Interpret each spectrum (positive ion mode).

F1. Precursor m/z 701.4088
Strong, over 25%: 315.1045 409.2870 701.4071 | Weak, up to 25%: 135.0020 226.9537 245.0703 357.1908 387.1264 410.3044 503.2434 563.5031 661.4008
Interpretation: Likely formula C34H62O13 ([M+Na]+, ion C34H62NaO13+). Retention time: 7.5 min.

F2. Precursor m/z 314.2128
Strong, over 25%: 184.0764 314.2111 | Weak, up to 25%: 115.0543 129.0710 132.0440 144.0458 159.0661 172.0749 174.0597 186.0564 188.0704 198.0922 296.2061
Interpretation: Low-mass fragments fit 115.0543 C9H7+. Retention time: 6.7 min.

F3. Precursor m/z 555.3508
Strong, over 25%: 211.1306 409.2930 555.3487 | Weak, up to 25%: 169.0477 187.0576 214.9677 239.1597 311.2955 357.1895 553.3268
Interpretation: Tentatively CCCCCCCCCC(CC(=O)O)OC(=O)CC(CCCCCCC)OC1OC(C)C(O)C(O)C1O or a related isomer (C28H52O9, [M+Na]+). Class: Fatty Acyls. This scan alone may not settle the call. Retention time: 8.0 min.
Structure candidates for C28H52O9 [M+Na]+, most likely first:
- 36% CCCCCCCCCC(CC(=O)O)OC(=O)CC(CCCCCCC)OC1OC(C)C(O)C(O)C1O
- 13% CCCCCCCCCC(CC(=O)OC(CCCCCCC)CC(=O)O)OC1OC(C)C(O)C(O)C1O
- 51% not listed
Peak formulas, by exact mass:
- 169.0477 C6H10NaO4+
- 187.0576 C6H12NaO5+
- 211.1306 C10H20NaO3+
- 357.1895 C18H29O7+
- 555.3487 C28H52NaO9+ (precursor)

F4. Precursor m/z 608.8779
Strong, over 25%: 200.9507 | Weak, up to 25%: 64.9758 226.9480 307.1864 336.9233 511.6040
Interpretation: Likely inorganic or metal-containing ion. Retention time: 9.3 min.

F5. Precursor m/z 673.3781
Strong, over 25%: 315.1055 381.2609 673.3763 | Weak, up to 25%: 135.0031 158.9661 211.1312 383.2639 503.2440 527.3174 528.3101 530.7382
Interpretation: Tentatively Rha-Rha-C10-C10, CCCCCCCC(CC(=O)O)OC(=O)CC(CCCCCCC)OC1OC(C)C(O)C(O)C1OC1OC(C)C(O)C(O)C1O or a related isomer (C32H58O13, [M+Na]+). Class: Fatty Acyls. Retention time: 6.7 min.
Structure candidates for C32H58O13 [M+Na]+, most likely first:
- 55% Rha-Rha-C10-C10, CCCCCCCC(CC(=O)O)OC(=O)CC(CCCCCCC)OC1OC(C)C(O)C(O)C1OC1OC(C)C(O)C(O)C1O
- 7% CCCCCCCC(CC(=O)O)OC(=O)CC(CCCCCCC)OC1(OC2OC(C)C(O)C(O)C2O)COC(C)C(O)C1O
- 7% CCCCCCCC(CC(=O)O)OC(=O)CC(CCCCCCC)OC1OC(C)C(O)C(OC2OC(C)C(O)C(O)C2O)C1O
- 3% CCCCCC(C)C(CC(=O)O)OC(=O)CC(OC1OC(C)C(O)C(O)C1OC1OC(C)C(O)C(O)C1O)C(C)CCCCC
- 28% not listed
Peak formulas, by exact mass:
- 381.2609 C20H38NaO5+
- 503.2440 C22H40NaO11+
- 527.3174 C26H48NaO9+
- 673.3763 C32H58NaO13+ (precursor)

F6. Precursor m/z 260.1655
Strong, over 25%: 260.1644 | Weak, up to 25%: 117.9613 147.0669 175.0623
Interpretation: Ion formula probably C16H22NO2+. This scan alone may not settle the call. Retention time: 8.6 min.
Structure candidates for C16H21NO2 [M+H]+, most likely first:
- 40% 2-heptyl-3-hydroxy-4(1H)-Quinolone, CCCCCCCc1nc2ccccc2c(O)c1O
- 3% 2-heptan-2-yl-3-hydroxy-1H-quinolin-4-one, CCCCCC(C)c1[nH]c2ccccc2c(=O)c1O
- 57% not listed
Peak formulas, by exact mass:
- 147.0669 C9H9NO+•
- 175.0623 C10H9NO2+•
- 260.1644 C16H22NO2+ (precursor)

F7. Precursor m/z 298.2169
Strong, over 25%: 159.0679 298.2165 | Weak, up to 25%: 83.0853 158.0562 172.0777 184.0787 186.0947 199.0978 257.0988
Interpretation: Likely formula C20H27NO ([M+H]+, ion C20H28NO+). Class: Quinolines and derivatives. This scan alone may not settle the call. Retention time: 6.8 min.
Structure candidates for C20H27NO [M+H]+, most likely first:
- 20% 2-undec-3-enyl-1H-quinolin-4-one, CCCCCCCC=CCCc1cc(=O)c2ccccc2[nH]1
- 6% 3-ethyl-2-non-2-enyl-1H-quinolin-4-one, CCCCCCC=CCc1[nH]c2ccccc2c(=O)c1CC
- 74% not listed
Peak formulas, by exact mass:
- 83.0853 C6H11+
- 159.0679 C10H9NO+•
- 199.0978 C13H13NO+•
- 298.2165 C20H28NO+ (precursor)

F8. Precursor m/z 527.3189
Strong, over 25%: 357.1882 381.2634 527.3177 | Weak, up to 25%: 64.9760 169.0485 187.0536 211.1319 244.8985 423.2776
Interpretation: Likely Rha-C10-C10, CCCCCCCC(CC(=O)O)OC(=O)CC(CCCCCCC)OC1OC(C)C(O)C(O)C1O or a close isomer (C26H48O9, [M+Na]+). Class: Fatty Acyls. Retention time: 7.3 min.
Structure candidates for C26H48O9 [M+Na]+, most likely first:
- 79% Rha-C10-C10, CCCCCCCC(CC(=O)O)OC(=O)CC(CCCCCCC)OC1OC(C)C(O)C(O)C1O
- 21% not listed
Peak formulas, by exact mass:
- 169.0485 C8H9O4+
- 211.1319 C12H19O3+
- 357.1882 C16H30NaO7+
- 381.2634 C22H37O5+
- 527.3177 C26H48NaO9+ (precursor)

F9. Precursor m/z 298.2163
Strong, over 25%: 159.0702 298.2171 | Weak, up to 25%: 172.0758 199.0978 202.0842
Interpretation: The ion is C20H28NO+. Retention time: 6.9 min.

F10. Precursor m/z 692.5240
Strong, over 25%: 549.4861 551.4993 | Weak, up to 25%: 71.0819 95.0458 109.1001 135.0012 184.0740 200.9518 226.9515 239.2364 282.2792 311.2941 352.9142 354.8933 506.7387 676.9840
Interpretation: The ion is C37H75NO8P+. This scan alone may not settle the call. Retention time: 8.9 min.

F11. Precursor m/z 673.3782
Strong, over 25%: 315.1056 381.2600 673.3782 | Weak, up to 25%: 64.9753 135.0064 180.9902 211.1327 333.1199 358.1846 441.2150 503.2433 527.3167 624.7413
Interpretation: Tentatively Rha-Rha-C10-C10, CCCCCCCC(CC(=O)O)OC(=O)CC(CCCCCCC)OC1OC(C)C(O)C(O)C1OC1OC(C)C(O)C(O)C1O or a related isomer (C32H58O13, [M+Na]+). Class: Fatty Acyls. Retention time: 6.8 min.
Structure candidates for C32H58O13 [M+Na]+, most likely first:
- 64% Rha-Rha-C10-C10, CCCCCCCC(CC(=O)O)OC(=O)CC(CCCCCCC)OC1OC(C)C(O)C(O)C1OC1OC(C)C(O)C(O)C1O
- 6% CCCCCCCC(CC(=O)O)OC(=O)CC(CCCCCCC)OC1OC(C)C(O)C(OC2OC(C)C(O)C(O)C2O)C1O
- 5% CCCCCCCC(CC(=O)O)OC(=O)CC(CCCCCCC)OC1(OC2OC(C)C(O)C(O)C2O)COC(C)C(O)C1O
- 4% CCCCCC(C)C(CC(=O)O)OC(=O)CC(OC1OC(C)C(O)C(O)C1OC1OC(C)C(O)C(O)C1O)C(C)CCCCC
- 21% not listed
Peak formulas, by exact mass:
- 211.1327 C12H19O3+
- 381.2600 C20H38NaO5+
- 503.2433 C22H40NaO11+
- 527.3167 C26H48NaO9+
- 673.3782 C32H58NaO13+ (precursor)

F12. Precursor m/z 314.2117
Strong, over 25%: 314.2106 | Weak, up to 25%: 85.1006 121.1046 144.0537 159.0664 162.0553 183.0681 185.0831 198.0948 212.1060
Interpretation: Ion formula probably C20H28NO2+. Retention time: 6.7 min.
Peak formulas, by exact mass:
- 85.1006 C6H13+
- 162.0553 C9H8NO2+
- 183.0681 C12H9NO+•
- 185.0831 C12H11NO+•
- 212.1060 C14H14NO+
- 314.2106 C20H28NO2+ (precursor)

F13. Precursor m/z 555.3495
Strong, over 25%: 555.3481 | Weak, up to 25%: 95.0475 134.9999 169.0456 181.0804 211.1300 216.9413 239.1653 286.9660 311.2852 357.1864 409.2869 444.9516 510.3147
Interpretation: The ion is C28H52NaO9+. This scan alone may not settle the call. Retention time: 8.0 min.

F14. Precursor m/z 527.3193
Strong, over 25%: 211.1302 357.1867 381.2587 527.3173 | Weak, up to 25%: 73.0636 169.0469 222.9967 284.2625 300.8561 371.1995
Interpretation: Likely Rha-C10-C10, CCCCCCCC(CC(=O)O)OC(=O)CC(CCCCCCC)OC1OC(C)C(O)C(O)C1O or a close isomer (C26H48O9, [M+Na]+). Class: Fatty Acyls. Retention time: 7.2 min.
Structure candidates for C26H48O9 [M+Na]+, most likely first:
- 79% Rha-C10-C10, CCCCCCCC(CC(=O)O)OC(=O)CC(CCCCCCC)OC1OC(C)C(O)C(O)C1O
- 21% not listed
Peak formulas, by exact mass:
- 169.0469 C6H10NaO4+
- 211.1302 C10H20NaO3+
- 357.1867 C16H30NaO7+
- 527.3173 C26H48NaO9+ (precursor)

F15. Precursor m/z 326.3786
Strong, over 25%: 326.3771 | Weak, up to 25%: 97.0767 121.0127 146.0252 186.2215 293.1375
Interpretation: Likely Didecyl-dimethylammonium, CCCCCCCCCC[N+](C)(C)CCCCCCCCCC or a close isomer (C22H48N, [M]+). Class: Organonitrogen compounds. Retention time: 7.1 min.
Structure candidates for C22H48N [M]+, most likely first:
- 77% Didecyl-dimethylammonium, CCCCCCCCCC[N+](C)(C)CCCCCCCCCC
- 23% not listed
Peak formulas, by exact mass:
- 186.2215 C12H28N+
- 326.3771 C22H48N+ (precursor)

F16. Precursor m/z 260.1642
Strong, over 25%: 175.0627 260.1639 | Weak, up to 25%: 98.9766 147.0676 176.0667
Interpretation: [M+H]+ of C16H21NO2, probably 2-heptyl-3-hydroxy-4(1H)-Quinolone, CCCCCCCc1nc2ccccc2c(O)c1O. Class: Quinolines and derivatives. Retention time: 6.8 min.
Structure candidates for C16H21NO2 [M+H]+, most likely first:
- 77% 2-heptyl-3-hydroxy-4(1H)-Quinolone, CCCCCCCc1nc2ccccc2c(O)c1O
- 23% not listed
Peak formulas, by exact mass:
- 147.0676 C9H9NO+•
- 175.0627 C10H9NO2+•
- 260.1639 C16H22NO2+ (precursor)

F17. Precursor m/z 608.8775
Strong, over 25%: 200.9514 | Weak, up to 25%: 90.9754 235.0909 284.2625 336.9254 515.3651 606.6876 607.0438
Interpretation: Likely inorganic or metal-containing ion. Retention time: 9.3 min.

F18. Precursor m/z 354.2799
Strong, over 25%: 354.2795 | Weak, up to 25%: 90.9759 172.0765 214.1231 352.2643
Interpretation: The ion is C24H36NO+. This scan alone may not settle the call. Retention time: 8.1 min.

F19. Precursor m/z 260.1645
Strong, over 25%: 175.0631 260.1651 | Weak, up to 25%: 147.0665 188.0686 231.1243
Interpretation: Tentatively 2-heptyl-3-hydroxy-4(1H)-Quinolone, CCCCCCCc1nc2ccccc2c(O)c1O or a related isomer (C16H21NO2, [M+H]+). Class: Quinolines and derivatives. Retention time: 6.8 min.
Structure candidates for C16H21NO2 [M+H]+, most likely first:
- 32% 2-heptyl-3-hydroxy-4(1H)-Quinolone, CCCCCCCc1nc2ccccc2c(O)c1O
- 5% 2-heptan-2-yl-3-hydroxy-1H-quinolin-4-one, CCCCCC(C)c1[nH]c2ccccc2c(=O)c1O
- 63% not listed
Peak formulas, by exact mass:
- 175.0631 C10H9NO2+•
- 231.1243 C14H17NO2+•
- 260.1651 C16H22NO2+ (precursor)

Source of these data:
Organism or sample type: Pseudomonas aeruginosa
Acquired on: impact HD
Medium: dialyzed mucin SCFM2 artificial sputum medium
Strain: SH2D (clinical isolate)
Time: 48 h
Material: culture in artificial sputum medium
Data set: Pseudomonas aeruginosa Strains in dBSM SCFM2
